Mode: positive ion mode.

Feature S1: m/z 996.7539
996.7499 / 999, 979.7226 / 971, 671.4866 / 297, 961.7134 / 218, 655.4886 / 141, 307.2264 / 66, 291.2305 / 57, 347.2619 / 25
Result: Tentative composition C60H102NO10+. Retention time: 494 s.
Fragment ions: 996.7499 = C60H102NO10+ (precursor); 979.7226 = C60H99O10+ (loss of NH3); 961.7134 = C60H97O9+ (loss of H2O + NH3); 671.4866 = C41H67O7+; 307.2264 = C19H31O3+

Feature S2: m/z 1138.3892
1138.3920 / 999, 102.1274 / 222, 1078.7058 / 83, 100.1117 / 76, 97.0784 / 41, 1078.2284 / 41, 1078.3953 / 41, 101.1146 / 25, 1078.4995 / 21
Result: By mass alone: 102.1274 C6H16N+, 100.1117 C6H14N+. No formula scored well. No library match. Retention time: 601 s.

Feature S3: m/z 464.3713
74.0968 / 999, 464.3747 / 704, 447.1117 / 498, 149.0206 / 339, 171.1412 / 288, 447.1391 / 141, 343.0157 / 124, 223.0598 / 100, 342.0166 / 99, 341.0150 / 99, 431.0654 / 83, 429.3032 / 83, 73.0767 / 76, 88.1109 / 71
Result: Tentative composition C28H50NO4+. A better scan would help confirm this. Retention time: 467 s.

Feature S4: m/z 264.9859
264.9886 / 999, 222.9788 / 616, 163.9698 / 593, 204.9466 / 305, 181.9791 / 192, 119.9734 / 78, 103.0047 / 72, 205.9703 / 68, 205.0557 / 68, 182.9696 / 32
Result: Likely inorganic or metal-containing ion. Retention time: 594 s.

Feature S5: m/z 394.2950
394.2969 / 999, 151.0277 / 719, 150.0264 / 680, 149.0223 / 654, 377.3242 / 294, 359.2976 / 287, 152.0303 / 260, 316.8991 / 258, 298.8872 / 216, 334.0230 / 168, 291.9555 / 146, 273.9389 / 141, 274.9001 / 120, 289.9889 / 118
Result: No formula scored well. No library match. Retention time: 962 s.

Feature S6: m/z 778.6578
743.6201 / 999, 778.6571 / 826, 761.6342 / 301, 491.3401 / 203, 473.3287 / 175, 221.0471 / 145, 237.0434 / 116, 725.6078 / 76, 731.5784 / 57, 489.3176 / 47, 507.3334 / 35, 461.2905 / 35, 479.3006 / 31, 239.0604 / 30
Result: Neutral losses: NH3 to 761.6342, H2O + NH3 to 743.6201. No formula scored well. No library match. Retention time: 597 s.

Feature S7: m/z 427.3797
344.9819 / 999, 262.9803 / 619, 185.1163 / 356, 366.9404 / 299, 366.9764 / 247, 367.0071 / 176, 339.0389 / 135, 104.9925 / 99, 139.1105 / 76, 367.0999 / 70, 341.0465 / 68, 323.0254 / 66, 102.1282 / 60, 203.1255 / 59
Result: By mass alone: 102.1282 C6H16N+. No formula scored well. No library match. Retention time: 840 s.

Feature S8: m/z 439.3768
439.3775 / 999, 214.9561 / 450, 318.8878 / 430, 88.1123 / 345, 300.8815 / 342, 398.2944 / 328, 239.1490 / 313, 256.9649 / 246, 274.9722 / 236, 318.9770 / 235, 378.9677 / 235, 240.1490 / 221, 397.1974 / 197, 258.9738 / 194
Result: By mass alone: 88.1123 C5H14N+. No formula scored well. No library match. Retention time: 516 s.

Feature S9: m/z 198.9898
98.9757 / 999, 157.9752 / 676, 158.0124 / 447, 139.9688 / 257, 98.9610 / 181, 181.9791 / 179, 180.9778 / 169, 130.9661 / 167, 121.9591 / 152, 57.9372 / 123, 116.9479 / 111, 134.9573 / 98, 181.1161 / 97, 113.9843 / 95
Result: Likely inorganic or metal-containing ion. Retention time: 623 s.

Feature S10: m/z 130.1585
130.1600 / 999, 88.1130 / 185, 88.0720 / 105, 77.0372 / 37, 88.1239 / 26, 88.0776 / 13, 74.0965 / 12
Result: Tentative composition C8H20N+. The call may need more than this one scan. Retention time: 467 s.
Fragment ions: 130.1600 = C8H20N+ (precursor); 88.1130 = C5H14N+ (loss of C3H6); 74.0965 = C4H12N+ (loss of C4H8)

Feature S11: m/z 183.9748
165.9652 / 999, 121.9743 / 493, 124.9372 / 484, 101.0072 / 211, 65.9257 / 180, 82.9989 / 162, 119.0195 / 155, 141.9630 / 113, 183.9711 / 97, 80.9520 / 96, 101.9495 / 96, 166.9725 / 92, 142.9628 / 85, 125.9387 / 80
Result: Likely inorganic or metal-containing ion. Retention time: 587 s.

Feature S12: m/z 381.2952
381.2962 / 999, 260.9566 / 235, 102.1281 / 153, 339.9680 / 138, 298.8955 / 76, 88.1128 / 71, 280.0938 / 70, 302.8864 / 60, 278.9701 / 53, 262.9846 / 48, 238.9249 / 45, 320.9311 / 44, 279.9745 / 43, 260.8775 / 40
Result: By mass alone: 102.1281 C6H16N+, 88.1128 C5H14N+. No formula scored well. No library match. Retention time: 653 s.

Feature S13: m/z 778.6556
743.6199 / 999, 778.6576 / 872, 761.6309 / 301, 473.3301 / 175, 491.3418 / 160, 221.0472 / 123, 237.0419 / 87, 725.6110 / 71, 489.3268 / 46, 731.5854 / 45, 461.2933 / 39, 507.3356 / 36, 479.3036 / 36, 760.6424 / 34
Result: Neutral losses: NH3 to 761.6309, H2O + NH3 to 743.6199. No formula scored well. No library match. Retention time: 728 s.

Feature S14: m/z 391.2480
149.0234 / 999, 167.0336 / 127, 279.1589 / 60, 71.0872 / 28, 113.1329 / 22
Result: Tentative composition C23H35O5+. The call may need more than this one scan. Retention time: 746 s.
Fragment ions: 279.1589 = C16H23O4+; 167.0336 = C8H7O4+; 149.0234 = C8H5O3+

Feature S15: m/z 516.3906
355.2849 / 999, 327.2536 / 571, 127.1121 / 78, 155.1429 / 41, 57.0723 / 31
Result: By mass alone: 127.1121 C8H15O+. Candidate ion formulas, none certain: C28H54NO7+, score 0.24. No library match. Retention time: 445 s.

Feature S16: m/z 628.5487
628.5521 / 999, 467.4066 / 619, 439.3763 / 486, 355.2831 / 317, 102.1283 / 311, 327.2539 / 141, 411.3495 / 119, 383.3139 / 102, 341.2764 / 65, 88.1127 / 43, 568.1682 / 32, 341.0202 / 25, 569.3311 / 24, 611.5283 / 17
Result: Ion formula C37H74NO6+; adduct and structure open. Likely class: Glycerolipids. Retention time: 677 s.
Fragment ions: 628.5521 = C37H74NO6+ (precursor); 439.3763 = C27H51O4+; 383.3139 = C23H43O4+; 355.2831 = C21H39O4+; 327.2539 = C19H35O4+

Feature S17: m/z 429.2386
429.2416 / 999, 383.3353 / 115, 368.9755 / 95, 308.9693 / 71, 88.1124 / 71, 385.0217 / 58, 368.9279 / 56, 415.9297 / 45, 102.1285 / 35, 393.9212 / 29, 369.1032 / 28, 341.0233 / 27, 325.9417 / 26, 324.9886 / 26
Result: By mass alone: 102.1285 C6H16N+, 88.1124 C5H14N+. No formula scored well. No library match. Retention time: 894 s.

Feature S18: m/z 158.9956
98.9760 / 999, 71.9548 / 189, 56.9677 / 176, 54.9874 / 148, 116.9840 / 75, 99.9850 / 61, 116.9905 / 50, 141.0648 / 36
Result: Likely inorganic or metal-containing ion. Retention time: 666 s.

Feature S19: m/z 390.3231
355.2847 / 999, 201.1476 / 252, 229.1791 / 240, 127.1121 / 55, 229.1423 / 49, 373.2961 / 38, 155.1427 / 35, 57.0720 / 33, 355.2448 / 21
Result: Tentative composition C21H44NO5+. Retention time: 610 s.
Fragment ions: 355.2847 = C21H39O4+ (loss of H2O + NH3); 229.1791 = C13H25O3+; 201.1476 = C11H21O3+; 127.1121 = C8H15O+

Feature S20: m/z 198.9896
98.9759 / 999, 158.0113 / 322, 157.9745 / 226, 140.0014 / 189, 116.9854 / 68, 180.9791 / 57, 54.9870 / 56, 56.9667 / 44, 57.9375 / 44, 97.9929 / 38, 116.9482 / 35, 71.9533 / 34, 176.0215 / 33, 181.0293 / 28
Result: Likely inorganic or metal-containing ion. Retention time: 1098 s.

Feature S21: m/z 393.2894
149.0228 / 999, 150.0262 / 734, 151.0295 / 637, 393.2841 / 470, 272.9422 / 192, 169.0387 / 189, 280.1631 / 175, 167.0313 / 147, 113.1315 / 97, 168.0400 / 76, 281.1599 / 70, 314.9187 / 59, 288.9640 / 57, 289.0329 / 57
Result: By mass alone: 168.0400 C6H6N3O3+. No formula scored well. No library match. Retention time: 587 s.

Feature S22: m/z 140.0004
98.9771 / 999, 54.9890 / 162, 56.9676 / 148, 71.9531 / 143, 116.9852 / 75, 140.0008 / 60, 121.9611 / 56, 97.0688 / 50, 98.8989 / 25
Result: Likely inorganic or metal-containing ion. Retention time: 593 s.

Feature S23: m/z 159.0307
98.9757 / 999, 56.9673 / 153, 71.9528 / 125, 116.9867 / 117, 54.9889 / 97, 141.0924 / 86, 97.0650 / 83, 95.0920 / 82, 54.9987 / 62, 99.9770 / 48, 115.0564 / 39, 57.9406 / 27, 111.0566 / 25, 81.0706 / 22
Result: Likely inorganic or metal-containing ion. Retention time: 452 s.

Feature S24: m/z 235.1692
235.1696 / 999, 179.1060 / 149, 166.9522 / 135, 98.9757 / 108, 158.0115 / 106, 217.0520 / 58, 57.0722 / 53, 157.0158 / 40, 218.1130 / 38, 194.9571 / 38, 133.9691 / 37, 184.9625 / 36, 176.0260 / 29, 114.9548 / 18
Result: Tentative composition C15H23O2+. The call may need more than this one scan. Retention time: 602 s.

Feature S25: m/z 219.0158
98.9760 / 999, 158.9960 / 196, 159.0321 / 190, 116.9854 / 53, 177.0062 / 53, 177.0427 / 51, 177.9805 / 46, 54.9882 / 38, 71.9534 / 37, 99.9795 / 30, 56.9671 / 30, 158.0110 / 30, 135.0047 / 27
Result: Likely calcium adduct ion: CaC4H9N3O5+. Retention time: 705 s.

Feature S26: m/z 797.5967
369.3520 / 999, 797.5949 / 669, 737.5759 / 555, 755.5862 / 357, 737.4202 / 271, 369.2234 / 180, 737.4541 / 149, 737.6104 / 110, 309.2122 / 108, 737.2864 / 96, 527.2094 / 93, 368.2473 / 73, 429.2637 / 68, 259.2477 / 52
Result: Neutral losses: C2H2O to 755.5862, C2H4O2 to 737.5759. No formula scored well. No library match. Retention time: 678 s.

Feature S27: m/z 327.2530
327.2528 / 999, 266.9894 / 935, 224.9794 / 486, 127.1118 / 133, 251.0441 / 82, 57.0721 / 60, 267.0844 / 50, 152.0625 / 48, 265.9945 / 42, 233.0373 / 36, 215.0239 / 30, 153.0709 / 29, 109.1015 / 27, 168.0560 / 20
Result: Tentative composition C19H35O4+. The call may need more than this one scan. Retention time: 587 s.

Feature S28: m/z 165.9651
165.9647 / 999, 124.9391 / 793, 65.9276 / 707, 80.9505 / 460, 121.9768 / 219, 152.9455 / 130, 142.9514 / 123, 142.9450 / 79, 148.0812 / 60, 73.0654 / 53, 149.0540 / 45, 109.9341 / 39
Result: Likely inorganic or metal-containing ion. Retention time: 599 s.

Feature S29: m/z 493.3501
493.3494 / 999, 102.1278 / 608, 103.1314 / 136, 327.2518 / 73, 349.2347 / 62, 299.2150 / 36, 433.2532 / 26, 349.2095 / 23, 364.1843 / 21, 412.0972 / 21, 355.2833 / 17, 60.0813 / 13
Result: Ion formula C27H50NaO6+; adduct and structure open. Retention time: 591 s.

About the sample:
Run type: standard
Material: lipid standards
Method: positive mode
Project: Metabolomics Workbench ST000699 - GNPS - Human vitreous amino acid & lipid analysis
